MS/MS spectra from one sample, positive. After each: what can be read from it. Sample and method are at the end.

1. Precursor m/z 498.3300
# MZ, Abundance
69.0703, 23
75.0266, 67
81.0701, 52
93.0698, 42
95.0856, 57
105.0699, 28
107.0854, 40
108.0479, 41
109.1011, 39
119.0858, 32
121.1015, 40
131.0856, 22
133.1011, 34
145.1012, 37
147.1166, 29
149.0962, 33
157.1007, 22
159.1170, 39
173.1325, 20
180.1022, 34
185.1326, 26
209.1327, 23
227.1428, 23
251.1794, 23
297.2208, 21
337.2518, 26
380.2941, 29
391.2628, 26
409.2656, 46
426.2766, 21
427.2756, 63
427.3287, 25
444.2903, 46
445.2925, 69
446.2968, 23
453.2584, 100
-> Low-mass fragments fit 173.1325 C13H17+, 159.1170 C12H15+, 157.1007 C12H13+, 147.1166 C11H15+, 145.1012 C11H13+, 133.1011 C10H13+, 131.0856 C10H11+, 121.1015 C9H13+, 119.0858 C9H11+, 109.1011 C8H13+, 107.0854 C8H11+, 105.0699 C8H9+, 95.0856 C7H11+, 93.0698 C7H9+, 81.0701 C6H9+, 69.0703 C5H9+. Formula: undetermined. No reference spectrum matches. RT 3.8 min.

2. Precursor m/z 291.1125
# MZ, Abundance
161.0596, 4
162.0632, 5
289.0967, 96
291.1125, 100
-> Candidate ion formulas, none certain: C18H15N2O2+, score 0.86; C10H19N4O4S+, score 0.10. If right, neutral C18H14N2O2, [M+H]+. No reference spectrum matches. RT 3.8 min.

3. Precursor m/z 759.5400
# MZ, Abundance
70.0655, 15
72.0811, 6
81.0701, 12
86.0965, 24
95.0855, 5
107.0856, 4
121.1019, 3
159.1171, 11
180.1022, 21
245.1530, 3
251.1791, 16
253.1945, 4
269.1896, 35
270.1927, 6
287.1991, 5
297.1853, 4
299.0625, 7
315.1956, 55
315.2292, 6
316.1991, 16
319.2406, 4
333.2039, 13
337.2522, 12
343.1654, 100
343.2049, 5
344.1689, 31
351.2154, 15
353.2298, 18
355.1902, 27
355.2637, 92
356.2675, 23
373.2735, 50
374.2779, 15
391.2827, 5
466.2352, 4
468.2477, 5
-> Low-mass fragments fit 159.1171 C12H15+, 95.0855 C7H11+, 86.0965 C5H12N+, 81.0701 C6H9+, 72.0811 C4H10N+, 70.0655 C4H8N+. Often a marker: 86.0965 (leucine or isoleucine immonium), 70.0655 (proline immonium); isomers are possible. Formula: undetermined. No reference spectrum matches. RT 3.8 min.

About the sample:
Organism or sample type: Rattus norvegicus
MS platform: Q Exactive
Preparation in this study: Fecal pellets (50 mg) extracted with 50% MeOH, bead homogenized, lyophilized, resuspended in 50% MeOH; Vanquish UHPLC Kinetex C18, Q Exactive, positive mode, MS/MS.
Material: feces
Data set: ONR RatStudy
Repository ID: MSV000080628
